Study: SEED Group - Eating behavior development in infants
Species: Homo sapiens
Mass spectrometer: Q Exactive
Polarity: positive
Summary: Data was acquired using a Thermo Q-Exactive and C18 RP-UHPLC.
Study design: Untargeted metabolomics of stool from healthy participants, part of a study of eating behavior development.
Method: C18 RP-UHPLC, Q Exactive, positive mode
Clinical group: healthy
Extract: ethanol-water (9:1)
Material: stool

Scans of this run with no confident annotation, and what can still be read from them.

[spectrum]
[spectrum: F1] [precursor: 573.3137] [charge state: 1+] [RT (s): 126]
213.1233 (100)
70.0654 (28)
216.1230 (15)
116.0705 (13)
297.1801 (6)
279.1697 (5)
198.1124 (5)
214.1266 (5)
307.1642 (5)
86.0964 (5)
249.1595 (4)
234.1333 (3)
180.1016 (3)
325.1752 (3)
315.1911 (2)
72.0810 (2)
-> Tentative composition C26H45N4O10+.
Peak formulas, by exact mass: 307.1642 C16H23N2O4+ | 297.1801 C15H25N2O4+ | 279.1697 C15H23N2O3+ | 249.1595 C14H21N2O2+ | 216.1230 C10H18NO4+ | 213.1233 C10H17N2O3+ | 198.1124 C10H16NO3+ | 116.0705 C5H10NO2+ | 86.0964 C5H12N+ | 70.0654 C4H8N+

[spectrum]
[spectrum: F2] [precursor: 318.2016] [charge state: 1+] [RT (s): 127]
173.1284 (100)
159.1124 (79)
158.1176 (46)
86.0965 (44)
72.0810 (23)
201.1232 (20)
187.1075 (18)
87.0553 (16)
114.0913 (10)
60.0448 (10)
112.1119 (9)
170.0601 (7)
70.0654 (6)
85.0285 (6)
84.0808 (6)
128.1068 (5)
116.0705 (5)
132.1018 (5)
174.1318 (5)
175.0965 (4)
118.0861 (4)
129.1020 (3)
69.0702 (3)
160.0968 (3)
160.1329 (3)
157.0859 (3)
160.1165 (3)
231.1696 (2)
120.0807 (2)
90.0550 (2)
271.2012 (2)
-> [M+H]+ of C14H27N3O5; a weak lead is Ser-Val-Leu, CC(C)CC(NC(=O)C(NC(=O)C(N)CO)C(C)C)C(=O)O or something close to it. Likely class: Carboxylic acids and derivatives.
Candidates for C14H27N3O5 [M+H]+, with the chance of each: Ser-Val-Ile, CCC(C)C(NC(=O)C(NC(=O)C(N)CO)C(C)C)C(=O)O: 0.20 | Ser-Val-Leu, CC(C)CC(NC(=O)C(NC(=O)C(N)CO)C(C)C)C(=O)O: 0.15 | Ser-Leu-Val, CC(C)CC(NC(=O)C(N)CO)C(=O)NC(C(=O)O)C(C)C: 0.07 | not listed: 0.58
Peak formulas, by exact mass: 201.1232 C9H17N2O3+ (loss of C5H11NO2) | 187.1075 C8H15N2O3+ (loss of C6H13NO2) | 175.0965 C8H15O4+ (loss of C6H13N3O) | 173.1284 C8H17N2O2+ (loss of C6H11NO3) | 170.0601 C11H8NO+ (loss of C3H20N2O4) | 159.1124 C7H15N2O2+ (loss of C7H13NO3) | 158.1176 C8H16NO2+ (loss of C6H12N2O3) | 132.1018 C6H14NO2+ (loss of C8H14N2O3) | 128.1068 C7H14NO+ (loss of C7H14N2O4) | 116.0705 C5H10NO2+ | 114.0913 C6H12NO+ | 112.1119 C7H14N+ | 87.0553 C3H7N2O+ | 86.0965 C5H12N+ | 85.0285 C4H5O2+ | 84.0808 C5H10N+ | 72.0810 C4H10N+ | 70.0654 C4H8N+ | 60.0448 C2H6NO+

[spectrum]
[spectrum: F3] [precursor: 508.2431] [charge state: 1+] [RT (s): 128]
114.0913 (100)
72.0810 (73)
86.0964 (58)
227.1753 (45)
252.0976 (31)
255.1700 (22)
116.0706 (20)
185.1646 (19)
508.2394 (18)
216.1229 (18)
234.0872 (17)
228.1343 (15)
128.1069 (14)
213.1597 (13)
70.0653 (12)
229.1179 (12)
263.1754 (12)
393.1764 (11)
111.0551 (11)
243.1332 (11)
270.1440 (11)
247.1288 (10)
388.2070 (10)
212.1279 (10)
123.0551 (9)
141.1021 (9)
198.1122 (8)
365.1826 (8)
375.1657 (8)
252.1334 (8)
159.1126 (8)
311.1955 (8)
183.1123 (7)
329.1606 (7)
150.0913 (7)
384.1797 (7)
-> Small ions: 150.0913 C9H12NO+, 141.1021 C7H13N2O+, 128.1069 C7H14NO+, 116.0706 C5H10NO2+, 114.0913 C6H12NO+, 111.0551 C5H7N2O+, 86.0964 C5H12N+, 72.0810 C4H10N+, 70.0653 C4H8N+. Often a marker: 86.0964 (leucine or isoleucine immonium); isomers are possible. Candidate ion formulas, none certain: C28H34N3O6+ (96% of fragment height). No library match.

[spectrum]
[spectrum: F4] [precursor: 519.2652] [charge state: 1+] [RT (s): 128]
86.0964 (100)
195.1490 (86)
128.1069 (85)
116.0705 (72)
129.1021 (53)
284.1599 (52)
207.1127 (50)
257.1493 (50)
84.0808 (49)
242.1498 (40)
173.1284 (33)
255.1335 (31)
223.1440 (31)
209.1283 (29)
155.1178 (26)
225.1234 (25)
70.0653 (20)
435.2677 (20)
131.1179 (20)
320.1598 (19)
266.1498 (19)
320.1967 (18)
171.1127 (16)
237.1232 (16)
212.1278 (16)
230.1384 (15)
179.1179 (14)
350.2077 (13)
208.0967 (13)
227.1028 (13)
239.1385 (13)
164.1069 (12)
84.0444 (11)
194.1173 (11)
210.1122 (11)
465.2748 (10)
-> Tentative composition C22H39N4O10+. Another ion of the same compound would help confirm this.
Peak formulas, by exact mass: 435.2677 C20H39N2O8+ (loss of C2N2O2) | 350.2077 C18H28N3O4+ (loss of C4H11NO6) | 320.1967 C17H26N3O3+ (loss of C5H13NO7) | 284.1599 C13H22N3O4+ | 266.1498 C13H20N3O3+ | 257.1493 C12H21N2O4+ | 255.1335 C12H19N2O4+ | 242.1498 C11H20N3O3+ | 239.1385 C12H19N2O3+ | 237.1232 C12H17N2O3+ | 230.1384 C11H20NO4+ | 227.1028 C10H15N2O4+ | 225.1234 C11H17N2O3+ | 223.1440 C12H19N2O2+ | 212.1278 C11H18NO3+ | 210.1122 C11H16NO3+ | 209.1283 C11H17N2O2+ | 208.0967 C11H14NO3+ | 207.1127 C11H15N2O2+ | 195.1490 C11H19N2O+ | 194.1173 C11H16NO2+ | 179.1179 C10H15N2O+ | 173.1284 C8H17N2O2+ | 171.1127 C8H15N2O2+ | 164.1069 C10H14NO+ | 155.1178 C8H15N2O+ | 131.1179 C6H15N2O+ | 129.1021 C6H13N2O+ | 128.1069 C7H14NO+ | 116.0705 C5H10NO2+ | 86.0964 C5H12N+ | 84.0808 C5H10N+ | 84.0444 C4H6NO+ | 70.0653 C4H8N+

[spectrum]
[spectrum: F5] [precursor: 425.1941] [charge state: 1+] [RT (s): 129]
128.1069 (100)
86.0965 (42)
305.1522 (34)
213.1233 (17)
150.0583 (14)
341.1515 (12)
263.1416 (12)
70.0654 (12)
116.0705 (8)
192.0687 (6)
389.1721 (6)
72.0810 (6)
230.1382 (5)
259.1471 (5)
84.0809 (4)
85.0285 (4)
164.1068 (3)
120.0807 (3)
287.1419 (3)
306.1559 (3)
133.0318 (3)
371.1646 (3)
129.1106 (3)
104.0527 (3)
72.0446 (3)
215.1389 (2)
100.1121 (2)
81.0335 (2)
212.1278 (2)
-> C17H33N2O8S+; most likely C17H32N2O8S as [M+H]+. No structure assigned.
Peak formulas, by exact mass: 389.1721 C17H29N2O6S+ (loss of 2 H2O) | 341.1515 C16H25N2O4S+ (loss of CH8O4) | 305.1522 C13H25N2O4S+ (loss of C4H8O4) | 263.1416 C11H23N2O3S+ (loss of C6H10O5) | 259.1471 C12H23N2O2S+ (loss of C5H10O6) | 230.1382 C11H20NO4+ (loss of C6H13NO4S) | 213.1233 C10H17N2O3+ | 192.0687 C7H14NO3S+ | 150.0583 C5H12NO2S+ | 128.1069 C7H14NO+ | 116.0705 C5H10NO2+ | 86.0965 C5H12N+ | 72.0810 C4H10N+ | 70.0654 C4H8N+

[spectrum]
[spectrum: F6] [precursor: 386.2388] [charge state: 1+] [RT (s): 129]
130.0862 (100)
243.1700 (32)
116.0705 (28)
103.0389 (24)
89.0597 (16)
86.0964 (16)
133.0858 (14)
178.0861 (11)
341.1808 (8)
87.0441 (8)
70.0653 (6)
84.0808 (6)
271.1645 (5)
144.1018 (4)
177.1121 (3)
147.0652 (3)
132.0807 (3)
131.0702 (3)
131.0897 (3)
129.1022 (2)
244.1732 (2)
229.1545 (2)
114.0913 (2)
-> Ion formula C16H36NO9+; adduct and structure open. A better scan would help confirm this.
Peak formulas, by exact mass: 341.1808 C14H29O9+ (loss of C2H7N) | 178.0861 C10H12NO2+ | 103.0389 C4H7O3+ | 89.0597 C4H9O2+ | 87.0441 C4H7O2+

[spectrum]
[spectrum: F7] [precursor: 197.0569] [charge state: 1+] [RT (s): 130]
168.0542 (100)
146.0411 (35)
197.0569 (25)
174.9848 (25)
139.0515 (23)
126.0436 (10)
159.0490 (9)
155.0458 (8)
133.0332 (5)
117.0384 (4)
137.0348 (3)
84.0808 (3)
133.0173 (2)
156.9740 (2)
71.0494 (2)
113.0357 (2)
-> Tentative composition C11H10NaO2+. Another ion of the same compound would help confirm this.
Peak formulas, by exact mass: 197.0569 C11H10NaO2+ precursor | 168.0542 C10H9NaO+• | 155.0458 C9H8NaO+ (loss of C2H2O)

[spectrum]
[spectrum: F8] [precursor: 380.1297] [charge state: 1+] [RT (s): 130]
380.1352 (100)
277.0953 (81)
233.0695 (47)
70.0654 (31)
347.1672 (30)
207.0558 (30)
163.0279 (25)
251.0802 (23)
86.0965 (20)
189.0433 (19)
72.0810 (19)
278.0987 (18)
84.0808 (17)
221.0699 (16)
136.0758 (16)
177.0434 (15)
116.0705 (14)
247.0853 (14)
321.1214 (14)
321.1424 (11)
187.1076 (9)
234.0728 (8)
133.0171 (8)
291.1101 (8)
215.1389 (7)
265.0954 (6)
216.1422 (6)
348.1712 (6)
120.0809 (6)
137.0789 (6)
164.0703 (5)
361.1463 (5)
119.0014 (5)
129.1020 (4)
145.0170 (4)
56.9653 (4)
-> Reads as metal adduct ion.

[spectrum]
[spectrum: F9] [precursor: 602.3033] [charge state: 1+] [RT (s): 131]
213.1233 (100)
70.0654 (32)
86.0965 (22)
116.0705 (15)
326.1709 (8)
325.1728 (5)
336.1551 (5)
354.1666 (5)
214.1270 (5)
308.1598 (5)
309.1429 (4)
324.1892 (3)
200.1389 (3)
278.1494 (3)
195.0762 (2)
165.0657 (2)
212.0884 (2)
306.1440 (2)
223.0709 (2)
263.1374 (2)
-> Small ions: 116.0705 C5H10NO2+, 86.0965 C5H12N+, 70.0654 C4H8N+. Often a marker: 86.0965 (leucine or isoleucine immonium), 70.0654 (proline immonium); isomers are possible. Formula: undetermined. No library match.

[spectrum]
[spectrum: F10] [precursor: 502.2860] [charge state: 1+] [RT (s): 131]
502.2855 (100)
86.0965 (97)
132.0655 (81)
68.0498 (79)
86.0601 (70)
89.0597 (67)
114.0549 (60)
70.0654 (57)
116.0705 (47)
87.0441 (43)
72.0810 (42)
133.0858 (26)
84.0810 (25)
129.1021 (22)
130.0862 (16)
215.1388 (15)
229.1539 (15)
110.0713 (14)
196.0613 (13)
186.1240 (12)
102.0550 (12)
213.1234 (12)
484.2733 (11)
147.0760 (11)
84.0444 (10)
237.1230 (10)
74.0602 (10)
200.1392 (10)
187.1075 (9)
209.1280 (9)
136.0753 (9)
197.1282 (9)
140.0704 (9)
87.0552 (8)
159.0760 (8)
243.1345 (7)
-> Tentative composition C21H44NO12+.
Peak formulas, by exact mass: 502.2855 C21H44NO12+ precursor | 484.2733 C21H42NO11+ (loss of H2O) | 196.0613 C9H10NO4+ | 140.0704 C7H10NO2+ | 136.0753 C8H10NO+ | 132.0655 C5H10NO3+ | 130.0862 C6H12NO2+ | 116.0705 C5H10NO2+ | 114.0549 C5H8NO2+ | 102.0550 C4H8NO2+ | 89.0597 C4H9O2+ | 87.0441 C4H7O2+ | 86.0965 C5H12N+ | 86.0601 C4H8NO+ | 84.0810 C5H10N+ | 84.0444 C4H6NO+ | 74.0602 C3H8NO+ | 72.0810 C4H10N+ | 70.0654 C4H8N+ | 68.0498 C4H6N+

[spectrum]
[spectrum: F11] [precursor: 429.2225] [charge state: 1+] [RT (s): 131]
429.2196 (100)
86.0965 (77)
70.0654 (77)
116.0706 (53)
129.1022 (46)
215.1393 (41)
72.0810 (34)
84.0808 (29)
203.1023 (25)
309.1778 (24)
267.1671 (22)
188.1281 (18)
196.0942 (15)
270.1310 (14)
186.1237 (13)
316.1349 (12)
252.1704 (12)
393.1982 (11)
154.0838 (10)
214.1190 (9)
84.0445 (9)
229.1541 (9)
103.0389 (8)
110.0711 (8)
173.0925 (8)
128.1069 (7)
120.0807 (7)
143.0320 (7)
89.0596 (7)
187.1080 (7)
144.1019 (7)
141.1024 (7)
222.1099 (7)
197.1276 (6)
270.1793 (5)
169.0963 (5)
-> C18H34N2NaO8+; most likely C18H34N2O8 as [M+Na]+. No structure assigned. A better scan would help confirm this.
Peak formulas, by exact mass: 429.2196 C18H34N2NaO8+ precursor | 316.1349 C12H23NNaO7+ (loss of C6H11NO) | 309.1778 C14H26N2NaO4+ (loss of C4H8O4) | 270.1310 C11H21NNaO5+ (loss of C7H13NO3) | 267.1671 C12H24N2NaO3+ (loss of C6H10O5) | 229.1541 C11H21N2O3+ | 222.1099 C10H17NNaO3+ | 215.1393 C10H19N2O3+ | 203.1023 C8H15N2O4+ | 197.1276 C10H17N2O2+ | 196.0942 C8H15NNaO3+ | 188.1281 C9H18NO3+ | 187.1080 C8H15N2O3+ | 173.0925 C7H13N2O3+ | 169.0963 C8H13N2O2+ | 154.0838 C6H13NNaO2+ | 144.1019 C7H14NO2+ | 143.0320 C4H8NaO4+ | 141.1024 C7H13N2O+ | 129.1022 C6H13N2O+ | 128.1069 C7H14NO+ | 120.0807 C8H10N+ | 116.0706 C5H10NO2+ | 103.0389 C4H7O3+ | 89.0596 C4H9O2+ | 86.0965 C5H12N+ | 84.0808 C5H10N+ | 84.0445 C4H6NO+ | 72.0810 C4H10N+ | 70.0654 C4H8N+

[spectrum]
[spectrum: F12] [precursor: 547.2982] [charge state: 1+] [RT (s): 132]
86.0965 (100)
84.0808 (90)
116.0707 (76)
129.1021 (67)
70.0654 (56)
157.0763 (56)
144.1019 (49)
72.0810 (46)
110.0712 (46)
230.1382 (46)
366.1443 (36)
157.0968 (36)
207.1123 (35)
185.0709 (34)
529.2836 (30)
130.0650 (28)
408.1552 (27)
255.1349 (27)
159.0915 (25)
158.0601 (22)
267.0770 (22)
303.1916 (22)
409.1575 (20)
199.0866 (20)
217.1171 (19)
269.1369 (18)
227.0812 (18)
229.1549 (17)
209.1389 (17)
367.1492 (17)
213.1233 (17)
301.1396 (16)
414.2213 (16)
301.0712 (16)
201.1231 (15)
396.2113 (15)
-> Small ions: 159.0915 C10H11N2+, 157.0763 C10H9N2+, 144.1019 C7H14NO2+, 130.0650 C9H8N+, 129.1021 C6H13N2O+, 116.0707 C5H10NO2+, 110.0712 C5H8N3+, 86.0965 C5H12N+, 84.0808 C5H10N+, 72.0810 C4H10N+, 70.0654 C4H8N+. Often a marker: 159.0915 (tryptophan immonium), 130.0650 (indole methylene), 110.0712 (histidine immonium); isomers are possible. Candidate ion formulas, none certain: C24H43N4O10+ (87% of fragment height). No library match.

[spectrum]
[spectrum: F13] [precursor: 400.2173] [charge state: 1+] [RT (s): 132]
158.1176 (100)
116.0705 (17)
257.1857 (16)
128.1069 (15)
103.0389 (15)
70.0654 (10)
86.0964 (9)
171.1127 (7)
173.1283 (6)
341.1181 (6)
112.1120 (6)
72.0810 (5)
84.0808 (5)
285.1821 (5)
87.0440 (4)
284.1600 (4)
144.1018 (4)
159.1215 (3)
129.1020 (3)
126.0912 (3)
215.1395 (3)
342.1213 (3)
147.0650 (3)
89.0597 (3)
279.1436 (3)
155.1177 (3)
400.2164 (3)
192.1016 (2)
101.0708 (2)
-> Ion formula C16H34NO10+; adduct and structure open. Likely class: Carboxylic acids and derivatives. A better scan would help confirm this.
Peak formulas, by exact mass: 400.2164 C16H34NO10+ precursor | 158.1176 C8H16NO2+ | 103.0389 C4H7O3+ | 87.0440 C4H7O2+

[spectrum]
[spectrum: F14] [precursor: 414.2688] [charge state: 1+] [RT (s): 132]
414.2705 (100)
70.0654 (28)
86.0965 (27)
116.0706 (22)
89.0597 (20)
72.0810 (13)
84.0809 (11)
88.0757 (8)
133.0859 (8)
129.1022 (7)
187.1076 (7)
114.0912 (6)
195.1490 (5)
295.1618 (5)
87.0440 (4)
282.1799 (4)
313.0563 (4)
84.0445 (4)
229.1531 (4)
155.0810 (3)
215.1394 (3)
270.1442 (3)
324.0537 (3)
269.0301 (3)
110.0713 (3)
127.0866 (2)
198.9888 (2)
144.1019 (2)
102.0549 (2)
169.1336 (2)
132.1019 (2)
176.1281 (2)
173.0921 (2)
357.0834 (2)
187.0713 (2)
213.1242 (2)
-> Tentative composition C18H40NO9+.
Candidates for C18H39NO9 [M+H]+, with the chance of each: NCCOCCOCCOCCOCCOCCOCCOCCOCCO: 0.30 | OCCOCCOCCNCCOCCOCCOCCOCCOCCO: 0.16 | OCCOCCOCCOCCNCCOCCOCCOCCOCCO: 0.10 | not listed: 0.44
Peak formulas, by exact mass: 414.2705 C18H40NO9+ precursor | 176.1281 C8H18NO3+ | 144.1019 C7H14NO2+ | 132.1019 C6H14NO2+ | 116.0706 C5H10NO2+ | 114.0912 C6H12NO+ | 102.0549 C4H8NO2+ | 89.0597 C4H9O2+ | 88.0757 C4H10NO+ | 87.0440 C4H7O2+ | 86.0965 C5H12N+ | 84.0809 C5H10N+ | 84.0445 C4H6NO+ | 72.0810 C4H10N+ | 70.0654 C4H8N+

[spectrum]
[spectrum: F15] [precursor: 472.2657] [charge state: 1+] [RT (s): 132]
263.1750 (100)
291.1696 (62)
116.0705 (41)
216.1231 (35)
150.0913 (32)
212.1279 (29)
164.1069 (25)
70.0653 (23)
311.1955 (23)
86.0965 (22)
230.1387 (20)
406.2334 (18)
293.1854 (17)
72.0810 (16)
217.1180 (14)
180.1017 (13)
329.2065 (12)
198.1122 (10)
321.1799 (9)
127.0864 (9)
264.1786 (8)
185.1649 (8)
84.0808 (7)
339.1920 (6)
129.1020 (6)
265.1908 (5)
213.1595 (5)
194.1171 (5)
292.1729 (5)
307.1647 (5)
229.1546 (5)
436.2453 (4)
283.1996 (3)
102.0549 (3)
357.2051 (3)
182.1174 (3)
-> Small ions: 164.1069 C10H14NO+, 150.0913 C9H12NO+, 116.0705 C5H10NO2+, 86.0965 C5H12N+, 84.0808 C5H10N+, 72.0810 C4H10N+, 70.0653 C4H8N+. Often a marker: 86.0965 (leucine or isoleucine immonium), 70.0653 (proline immonium); isomers are possible. Candidate ion formulas, none certain: C22H38N3O8+ (100% of fragment height). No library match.

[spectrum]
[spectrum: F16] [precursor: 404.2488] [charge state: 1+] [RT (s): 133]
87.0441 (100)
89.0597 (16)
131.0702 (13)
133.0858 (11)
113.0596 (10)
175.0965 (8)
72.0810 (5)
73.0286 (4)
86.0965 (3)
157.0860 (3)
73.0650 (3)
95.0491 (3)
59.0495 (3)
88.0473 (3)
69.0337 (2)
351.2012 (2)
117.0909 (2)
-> Tentative composition C16H38NO10+. Another ion of the same compound would help confirm this.
Peak formulas, by exact mass: 175.0965 C8H15O4+ | 131.0702 C6H11O3+ | 113.0596 C6H9O2+ | 89.0597 C4H9O2+ | 87.0441 C4H7O2+ | 73.0286 C3H5O2+ | 72.0810 C4H10N+
